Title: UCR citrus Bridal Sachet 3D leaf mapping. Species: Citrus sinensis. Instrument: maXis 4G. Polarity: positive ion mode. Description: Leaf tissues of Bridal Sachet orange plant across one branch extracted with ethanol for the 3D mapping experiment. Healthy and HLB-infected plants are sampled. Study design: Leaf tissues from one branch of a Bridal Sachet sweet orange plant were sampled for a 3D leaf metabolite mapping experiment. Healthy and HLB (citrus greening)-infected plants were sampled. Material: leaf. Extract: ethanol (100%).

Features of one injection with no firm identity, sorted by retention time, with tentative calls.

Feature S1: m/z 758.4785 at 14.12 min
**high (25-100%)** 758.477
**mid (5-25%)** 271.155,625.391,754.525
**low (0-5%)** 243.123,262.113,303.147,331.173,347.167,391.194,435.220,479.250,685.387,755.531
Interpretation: Tentative composition C32H72NO18+. This ion alone may not settle the call.

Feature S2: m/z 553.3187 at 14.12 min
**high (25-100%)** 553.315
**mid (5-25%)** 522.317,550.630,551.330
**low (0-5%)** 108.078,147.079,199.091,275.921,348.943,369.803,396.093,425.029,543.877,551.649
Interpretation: Tentative composition C28H50KO8+. This ion alone may not settle the call.

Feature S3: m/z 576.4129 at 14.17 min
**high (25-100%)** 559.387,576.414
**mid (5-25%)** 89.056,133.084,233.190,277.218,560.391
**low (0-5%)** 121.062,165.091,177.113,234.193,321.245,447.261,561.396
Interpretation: [M+NH4]+ of C30H54O9, probably Anapoe-X-114, CC(C)(C)CC(C)(C)c1ccc(OCCOCCOCCOCCOCCOCCOCCOCCO)cc1.
Peaks: 576.414 C30H58NO9+ (precursor) | 559.387 C30H55O9+ loss of NH3 | 447.261 C22H39O9+ | 277.218 C18H29O2+ | 177.113 C8H17O4+ | 165.091 C10H13O2+
Ranked candidates for C30H54O9 [M+NH4]+: Anapoe-X-114, CC(C)(C)CC(C)(C)c1ccc(OCCOCCOCCOCCOCCOCCOCCOCCO)cc1, p=0.75 | CCCCCCCCc1ccc(OCCOCCOCCOCCOCCOCCOCCOCCO)cc1, p=0.04 | not listed, p=0.21

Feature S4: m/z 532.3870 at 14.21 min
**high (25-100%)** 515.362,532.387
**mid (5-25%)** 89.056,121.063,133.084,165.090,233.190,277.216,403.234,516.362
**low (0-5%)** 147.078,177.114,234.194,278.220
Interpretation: The ion is C28H54NO8+.
Peaks: 532.387 C28H54NO8+ (precursor) | 403.234 C20H35O8+ | 277.216 C18H29O2+ | 165.090 C10H13O2+

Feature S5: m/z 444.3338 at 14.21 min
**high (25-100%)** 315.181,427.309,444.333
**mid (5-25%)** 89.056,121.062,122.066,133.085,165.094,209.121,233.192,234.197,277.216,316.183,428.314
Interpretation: The ion is C24H46NO6+. A better scan would help confirm this.

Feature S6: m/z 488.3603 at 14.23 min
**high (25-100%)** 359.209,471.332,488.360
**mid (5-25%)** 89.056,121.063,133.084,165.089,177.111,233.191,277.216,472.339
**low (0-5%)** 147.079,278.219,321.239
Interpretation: [M+NH4]+ of C26H46O7, probably CC(C)(C)CC(C)(C)c1ccc(OCCOCCOCCOCCOCCOCCO)cc1. Likely class: Benzene and substituted derivatives.
Peaks: 488.360 C26H50NO7+ (precursor) | 471.332 C26H47O7+ loss of NH3 | 165.089 C10H13O2+ | 147.079 C10H11O+
Ranked candidates for C26H46O7 [M+NH4]+: CC(C)(C)CC(C)(C)c1ccc(OCCOCCOCCOCCOCCOCCO)cc1, p=0.76 | not listed, p=0.24

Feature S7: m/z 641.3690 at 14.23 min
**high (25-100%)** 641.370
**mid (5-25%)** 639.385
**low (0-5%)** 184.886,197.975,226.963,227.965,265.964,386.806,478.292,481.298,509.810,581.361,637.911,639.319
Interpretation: The ion is C32H58KO10+. This ion alone may not settle the call.

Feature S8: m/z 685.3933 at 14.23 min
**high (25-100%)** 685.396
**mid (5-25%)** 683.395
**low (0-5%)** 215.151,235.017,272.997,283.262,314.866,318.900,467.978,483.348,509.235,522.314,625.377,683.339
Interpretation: The ion is C34H62KO11+. This ion alone may not settle the call.

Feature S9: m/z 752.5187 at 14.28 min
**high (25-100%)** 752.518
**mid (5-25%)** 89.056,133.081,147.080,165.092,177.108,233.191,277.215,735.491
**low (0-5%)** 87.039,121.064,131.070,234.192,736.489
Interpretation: Tentatively CC(C)(C)CC(C)(C)c1ccc(OCCOCCOCCOCCOCCOCCOCCOCCOCCOCCOCCOCCO)cc1 or a related isomer (C38H70O13, [M+NH4]+).
Peaks: 752.518 C38H74NO13+ (precursor) | 735.491 C38H71O13+ loss of NH3 | 277.215 C18H29O2+ | 165.092 C10H13O2+ | 147.080 C10H11O+ | 131.070 C6H11O3+
Ranked candidates for C38H70O13 [M+NH4]+: CC(C)(C)CC(C)(C)c1ccc(OCCOCCOCCOCCOCCOCCOCCOCCOCCOCCOCCOCCO)cc1, p=0.46 | CCCCCCCCc1ccc(OCCOCCOCCOCCOCCOCCOCCOCCOCCOCCOCCOCCO)cc1, p=0.12 | not listed, p=0.42

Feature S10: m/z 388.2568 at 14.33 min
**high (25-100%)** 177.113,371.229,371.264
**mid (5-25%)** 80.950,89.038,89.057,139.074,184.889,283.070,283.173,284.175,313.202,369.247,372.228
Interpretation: Tentative composition C16H38NO9+. A better scan would help confirm this.
Peaks: 371.229 C16H35O9+ loss of NH3 | 283.173 C12H27O7+ | 139.074 C8H11O2+ | 89.038 C7H5+

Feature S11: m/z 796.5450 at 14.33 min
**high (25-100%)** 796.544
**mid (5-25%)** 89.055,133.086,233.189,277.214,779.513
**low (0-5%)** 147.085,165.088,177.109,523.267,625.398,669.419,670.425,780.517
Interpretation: Tentative composition C40H78NO14+.
Peaks: 796.544 C40H78NO14+ (precursor) | 779.513 C40H75O14+ loss of NH3 | 277.214 C18H29O2+

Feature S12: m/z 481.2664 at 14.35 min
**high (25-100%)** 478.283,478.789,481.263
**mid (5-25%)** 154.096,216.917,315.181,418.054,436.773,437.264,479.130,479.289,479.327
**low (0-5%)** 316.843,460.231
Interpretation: Tentative composition C20H42NaO11+. This ion alone may not settle the call. Some main peaks are unassigned, so the spectrum may be mixed.

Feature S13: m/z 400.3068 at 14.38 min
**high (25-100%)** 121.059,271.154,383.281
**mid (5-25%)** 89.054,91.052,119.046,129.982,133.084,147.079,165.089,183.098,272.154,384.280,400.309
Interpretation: The ion is C22H42NO5+. A better scan would help confirm this.
Peaks: 383.281 C22H39O5+ loss of NH3 | 271.154 C14H23O5+ | 165.089 C10H13O2+ | 147.079 C10H11O+

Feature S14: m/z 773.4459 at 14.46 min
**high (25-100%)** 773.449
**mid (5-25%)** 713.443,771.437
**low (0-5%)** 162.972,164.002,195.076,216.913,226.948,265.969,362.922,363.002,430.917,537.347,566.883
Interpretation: Tentative composition C41H66NaO12+. A better scan would help confirm this.

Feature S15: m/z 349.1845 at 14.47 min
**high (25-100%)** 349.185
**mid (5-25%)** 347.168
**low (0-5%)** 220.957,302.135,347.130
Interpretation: The ion is C14H30NaO8+. This ion alone may not settle the call.

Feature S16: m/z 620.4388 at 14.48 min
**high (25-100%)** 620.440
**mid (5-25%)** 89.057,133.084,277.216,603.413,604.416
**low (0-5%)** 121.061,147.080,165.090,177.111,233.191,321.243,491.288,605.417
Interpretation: [M+NH4]+ of C32H58O10; best candidate, uncertain: Igepal CA, CC(C)(C)CC(C)(C)c1ccc(OCCOCCOCCOCCOCCOCCOCCOCCOCCO)cc1.
Peaks: 620.440 C32H62NO10+ (precursor) | 603.413 C32H59O10+ loss of NH3 | 491.288 C24H43O10+ | 321.243 C20H33O3+ | 277.216 C18H29O2+ | 177.111 C8H17O4+ | 165.090 C10H13O2+ | 147.080 C10H11O+
Ranked candidates for C32H58O10 [M+NH4]+: Igepal CA, CC(C)(C)CC(C)(C)c1ccc(OCCOCCOCCOCCOCCOCCOCCOCCOCCO)cc1, p=0.60 | CCCCCCCCc1ccc(OCCOCCOCCOCCOCCOCCOCCOCCOCCO)cc1, p=0.13 | not listed, p=0.27

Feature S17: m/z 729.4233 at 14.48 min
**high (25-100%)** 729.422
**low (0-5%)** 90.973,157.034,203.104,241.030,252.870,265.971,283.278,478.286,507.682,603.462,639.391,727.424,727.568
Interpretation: Tentative composition C39H62NaO11+. A better scan would help confirm this.

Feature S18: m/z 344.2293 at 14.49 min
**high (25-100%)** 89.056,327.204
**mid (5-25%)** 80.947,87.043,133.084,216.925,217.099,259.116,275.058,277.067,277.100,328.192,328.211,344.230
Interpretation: The ion is C14H34NO8+. A better scan would help confirm this.

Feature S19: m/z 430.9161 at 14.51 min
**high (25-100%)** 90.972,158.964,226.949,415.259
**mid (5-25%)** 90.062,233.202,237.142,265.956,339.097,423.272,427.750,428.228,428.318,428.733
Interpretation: Reads as inorganic or metal-containing ion. A better scan would help confirm this.

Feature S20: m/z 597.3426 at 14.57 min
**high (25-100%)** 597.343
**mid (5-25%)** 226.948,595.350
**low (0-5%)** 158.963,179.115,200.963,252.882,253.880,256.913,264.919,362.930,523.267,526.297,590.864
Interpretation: The ion is C30H54KO9+. This ion alone may not settle the call.

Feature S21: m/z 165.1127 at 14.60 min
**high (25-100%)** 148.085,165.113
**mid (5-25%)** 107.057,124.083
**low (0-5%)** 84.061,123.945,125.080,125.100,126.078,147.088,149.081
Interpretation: The ion is C8H13N4+. A better scan would help confirm this.

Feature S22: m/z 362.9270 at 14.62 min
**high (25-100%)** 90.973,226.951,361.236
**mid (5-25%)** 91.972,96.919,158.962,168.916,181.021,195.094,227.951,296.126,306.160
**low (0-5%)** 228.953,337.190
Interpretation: Reads as inorganic or metal-containing ion. A better scan would help confirm this.

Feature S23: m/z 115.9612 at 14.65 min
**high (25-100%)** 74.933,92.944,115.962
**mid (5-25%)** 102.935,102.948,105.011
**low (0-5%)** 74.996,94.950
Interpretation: Reads as inorganic or metal-containing ion. A better scan would help confirm this.

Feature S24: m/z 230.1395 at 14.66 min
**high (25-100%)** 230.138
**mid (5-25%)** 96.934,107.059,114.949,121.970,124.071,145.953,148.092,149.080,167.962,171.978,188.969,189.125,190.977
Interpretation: The ion is C12H16N5+. A better scan would help confirm this.

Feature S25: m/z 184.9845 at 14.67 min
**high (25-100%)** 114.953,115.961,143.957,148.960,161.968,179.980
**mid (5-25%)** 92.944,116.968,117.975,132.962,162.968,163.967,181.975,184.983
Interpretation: Reads as inorganic or metal-containing ion.

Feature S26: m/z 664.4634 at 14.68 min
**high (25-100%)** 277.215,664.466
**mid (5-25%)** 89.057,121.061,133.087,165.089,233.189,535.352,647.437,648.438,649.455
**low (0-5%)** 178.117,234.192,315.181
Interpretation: [M+NH4]+ of C34H62O11; best candidate, uncertain: Oxtoxynol-10, CC(C)(C)CC(C)(C)c1ccc(OCCOCCOCCOCCOCCOCCOCCOCCOCCOCCO)cc1. Likely class: Benzene and substituted derivatives. A better scan would help confirm this.
Peaks: 664.466 C34H66NO11+ (precursor) | 647.437 C34H63O11+ loss of NH3 | 315.181 C16H27O6+ | 277.215 C18H29O2+ | 165.089 C10H13O2+
Ranked candidates for C34H62O11 [M+NH4]+: Oxtoxynol-10, CC(C)(C)CC(C)(C)c1ccc(OCCOCCOCCOCCOCCOCCOCCOCCOCCOCCO)cc1, p=0.55 | CCCCCCCCc1ccc(OCCOCCOCCOCCOCCOCCOCCOCCOCCOCCO)cc1, p=0.09 | CCCCCC(C)(C)c1ccc(OCCOCCOCCOCCOCCOCCOCCOCCOCCOCCO)cc1, p=0.04 | not listed, p=0.32

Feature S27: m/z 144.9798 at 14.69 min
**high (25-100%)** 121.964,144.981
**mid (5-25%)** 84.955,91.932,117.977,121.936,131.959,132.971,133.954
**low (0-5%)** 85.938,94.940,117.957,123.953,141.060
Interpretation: Reads as inorganic or metal-containing ion.

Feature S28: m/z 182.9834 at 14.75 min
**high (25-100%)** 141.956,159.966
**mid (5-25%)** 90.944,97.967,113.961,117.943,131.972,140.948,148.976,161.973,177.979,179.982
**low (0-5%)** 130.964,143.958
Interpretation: Reads as inorganic or metal-containing ion.

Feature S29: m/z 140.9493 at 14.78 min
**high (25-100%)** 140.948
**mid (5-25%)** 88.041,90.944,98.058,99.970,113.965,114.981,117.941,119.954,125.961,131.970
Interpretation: Reads as inorganic or metal-containing ion. A better scan would help confirm this.
